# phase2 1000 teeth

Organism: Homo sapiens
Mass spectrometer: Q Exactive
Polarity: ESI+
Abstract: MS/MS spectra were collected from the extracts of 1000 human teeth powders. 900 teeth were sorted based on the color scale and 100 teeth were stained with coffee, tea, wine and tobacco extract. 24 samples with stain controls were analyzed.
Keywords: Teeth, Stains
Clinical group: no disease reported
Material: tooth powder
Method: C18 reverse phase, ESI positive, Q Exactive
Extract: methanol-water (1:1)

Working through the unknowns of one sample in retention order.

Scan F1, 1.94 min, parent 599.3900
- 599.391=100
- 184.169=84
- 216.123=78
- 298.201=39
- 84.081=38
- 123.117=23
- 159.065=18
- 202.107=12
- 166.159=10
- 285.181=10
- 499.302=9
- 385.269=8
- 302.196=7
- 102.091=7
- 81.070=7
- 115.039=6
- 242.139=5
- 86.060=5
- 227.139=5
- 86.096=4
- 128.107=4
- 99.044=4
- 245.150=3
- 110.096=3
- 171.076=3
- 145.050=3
Tentative composition C31H55N2O9+. Confidence 0.67.
Assigned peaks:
599.391: C31H55N2O9+ (precursor)
499.302: C25H43N2O8+
385.269: C20H37N2O5+
302.196: C15H28NO5+
298.201: C16H28NO4+
285.181: C14H25N2O4+
242.139: C12H20NO4+
227.139: C11H19N2O3+
216.123: C10H18NO4+
202.107: C9H16NO4+
184.169: C11H22NO+
166.159: C11H20N+
159.065: C7H11O4+
128.107: C7H14NO+
123.117: C9H15+
115.039: C5H7O3+
102.091: C5H12NO+
99.044: C5H7O2+
86.096: C5H12N+
86.060: C4H8NO+
84.081: C5H10N+
81.070: C6H9+

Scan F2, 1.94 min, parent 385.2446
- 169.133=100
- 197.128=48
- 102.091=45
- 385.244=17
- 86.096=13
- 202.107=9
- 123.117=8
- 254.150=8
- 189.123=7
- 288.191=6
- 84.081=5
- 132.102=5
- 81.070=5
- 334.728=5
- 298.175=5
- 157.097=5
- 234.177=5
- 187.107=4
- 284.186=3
C18H33N4O5+; most likely C18H32N4O5 as [M+H]+. No structure assigned. A better scan would help confirm this. Confidence 0.71.
Assigned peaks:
385.244: C18H33N4O5+ (precursor)
298.175: C14H24N3O4+ loss of C4H9NO
288.191: C13H26N3O4+ loss of C5H7NO
254.150: C12H20N3O3+
202.107: C9H16NO4+
197.128: C10H17N2O2+
189.123: C8H17N2O3+
169.133: C9H17N2O+
157.097: C7H13N2O2+
132.102: C6H14NO2+
123.117: C9H15+
102.091: C5H12NO+
86.096: C5H12N+
84.081: C5H10N+
81.070: C6H9+

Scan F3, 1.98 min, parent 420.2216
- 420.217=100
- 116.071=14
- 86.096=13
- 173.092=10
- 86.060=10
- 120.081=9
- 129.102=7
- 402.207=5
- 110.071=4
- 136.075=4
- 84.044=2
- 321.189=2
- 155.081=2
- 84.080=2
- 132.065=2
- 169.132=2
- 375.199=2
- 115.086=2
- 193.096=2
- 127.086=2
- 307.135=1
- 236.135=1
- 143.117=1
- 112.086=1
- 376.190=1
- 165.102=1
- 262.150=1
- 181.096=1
Small ions: 173.092 C7H13N2O3+, 129.102 C6H13N2O+, 120.081 C8H10N+, 116.071 C5H10NO2+, 115.086 C5H11N2O+, 112.086 C5H10N3+, 110.071 C5H8N3+, 86.096 C5H12N+, 86.060 C4H8NO+, 84.080 C5H10N+, 84.044 C4H6NO+. Commonly read as 120.081 (phenylalanine immonium), 110.071 (histidine immonium), 86.096 (leucine or isoleucine immonium), though other structures fit.

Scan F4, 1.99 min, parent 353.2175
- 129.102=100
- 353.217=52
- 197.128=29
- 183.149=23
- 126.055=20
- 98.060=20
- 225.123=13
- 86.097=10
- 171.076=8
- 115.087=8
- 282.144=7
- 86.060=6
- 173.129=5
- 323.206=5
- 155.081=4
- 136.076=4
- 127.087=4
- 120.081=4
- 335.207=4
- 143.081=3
C17H29N4O4+; most likely C17H28N4O4 as [M+H]+. No structure assigned. Confidence 0.78.
Assigned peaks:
353.217: C17H29N4O4+ (precursor)
282.144: C13H20N3O4+ loss of C4H9N
225.123: C11H17N2O3+
197.128: C10H17N2O2+
183.149: C10H19N2O+
173.129: C8H17N2O2+
171.076: C7H11N2O3+
155.081: C7H11N2O2+
136.076: C8H10NO+
129.102: C6H13N2O+
127.087: C6H11N2O+
126.055: C6H8NO2+
115.087: C5H11N2O+
98.060: C5H8NO+
86.097: C5H12N+
86.060: C4H8NO+

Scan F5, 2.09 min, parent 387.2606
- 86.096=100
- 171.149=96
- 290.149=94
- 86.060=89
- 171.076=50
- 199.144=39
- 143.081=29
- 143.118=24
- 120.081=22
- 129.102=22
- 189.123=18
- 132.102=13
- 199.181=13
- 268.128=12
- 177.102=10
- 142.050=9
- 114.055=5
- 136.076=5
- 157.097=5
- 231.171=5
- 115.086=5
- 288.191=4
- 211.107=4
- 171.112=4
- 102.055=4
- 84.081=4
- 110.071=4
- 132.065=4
C18H35N4O5+; most likely C18H34N4O5 as [M+H]+. No structure assigned. Confidence 0.81.
Assigned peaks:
288.191: C13H26N3O4+ loss of C5H9NO
231.171: C11H23N2O3+
211.107: C10H15N2O3+
199.181: C11H23N2O+
199.144: C10H19N2O2+
189.123: C8H17N2O3+
177.102: C10H13N2O+
171.149: C9H19N2O+
171.112: C8H15N2O2+
171.076: C7H11N2O3+
157.097: C7H13N2O2+
143.118: C7H15N2O+
143.081: C6H11N2O2+
142.050: C6H8NO3+
136.076: C8H10NO+
132.102: C6H14NO2+
129.102: C6H13N2O+
120.081: C8H10N+
115.086: C5H11N2O+
114.055: C5H8NO2+
102.055: C4H8NO2+
86.096: C5H12N+
86.060: C4H8NO+

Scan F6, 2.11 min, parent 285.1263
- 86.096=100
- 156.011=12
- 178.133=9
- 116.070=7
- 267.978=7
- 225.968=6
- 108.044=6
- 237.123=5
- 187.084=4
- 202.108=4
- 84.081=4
[M+H]+ of C13H20N2O3S; best candidate, uncertain: Articaine, CCCNC(C)C(=O)Nc1c(C)csc1C(=O)OC. Confidence 0.53.
Ranked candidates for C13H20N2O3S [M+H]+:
Articaine, CCCNC(C)C(=O)Nc1c(C)csc1C(=O)OC, p=0.53
not listed, p=0.47
Assigned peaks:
237.123: C12H17N2O3+ loss of CH4S
156.011: C6H6NO2S+
116.070: C5H10NO2+
108.044: C6H6NO+
86.096: C5H12N+

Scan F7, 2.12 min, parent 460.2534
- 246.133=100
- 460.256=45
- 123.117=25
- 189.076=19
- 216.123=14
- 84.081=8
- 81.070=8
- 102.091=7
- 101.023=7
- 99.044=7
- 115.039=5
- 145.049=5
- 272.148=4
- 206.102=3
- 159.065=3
C22H38NO9+; most likely C22H37NO9 as [M+H]+. No structure assigned. Confidence 0.87.
Ranked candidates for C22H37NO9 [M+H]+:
COC(=O)CCC(=O)OC1CC(C)(C)N(CCOC(=O)CCC(=O)OCCO)C(C)(C)C1 (in silico), p=0.20
not listed, p=0.80
Assigned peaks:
460.256: C22H38NO9+ (precursor)
272.148: C13H22NO5+
246.133: C11H20NO5+
216.123: C10H18NO4+
189.076: C8H13O5+
145.049: C6H9O4+
123.117: C9H15+
115.039: C5H7O3+
102.091: C5H12NO+
101.023: C4H5O3+
99.044: C5H7O2+
84.081: C5H10N+
81.070: C6H9+

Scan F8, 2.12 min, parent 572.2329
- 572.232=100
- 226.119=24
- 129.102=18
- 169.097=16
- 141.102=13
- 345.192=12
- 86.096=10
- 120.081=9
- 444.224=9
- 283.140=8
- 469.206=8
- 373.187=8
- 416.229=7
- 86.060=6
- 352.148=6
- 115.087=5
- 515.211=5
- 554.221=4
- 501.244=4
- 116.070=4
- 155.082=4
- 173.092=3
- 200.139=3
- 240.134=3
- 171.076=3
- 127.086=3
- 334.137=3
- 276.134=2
C25H35N5NaO9+; most likely C25H35N5O9 as [M+Na]+. No structure assigned. A better scan would help confirm this. Confidence 0.82.
Assigned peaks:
572.232: C25H35N5NaO9+ (precursor)
554.221: C25H33N5NaO8+ loss of H2O
515.211: C23H32N4NaO8+ loss of C2H3NO
469.206: C22H30N4NaO6+
352.148: C14H23N3NaO6+
334.137: C14H21N3NaO5+
276.134: C14H18N3O3+
240.134: C11H18N3O3+
226.119: C10H16N3O3+
200.139: C9H18N3O2+
173.092: C7H13N2O3+
171.076: C7H11N2O3+
169.097: C8H13N2O2+
155.082: C7H11N2O2+
141.102: C7H13N2O+
129.102: C6H13N2O+
127.086: C6H11N2O+
120.081: C8H10N+
116.070: C5H10NO2+
115.087: C5H11N2O+
86.096: C5H12N+
86.060: C4H8NO+
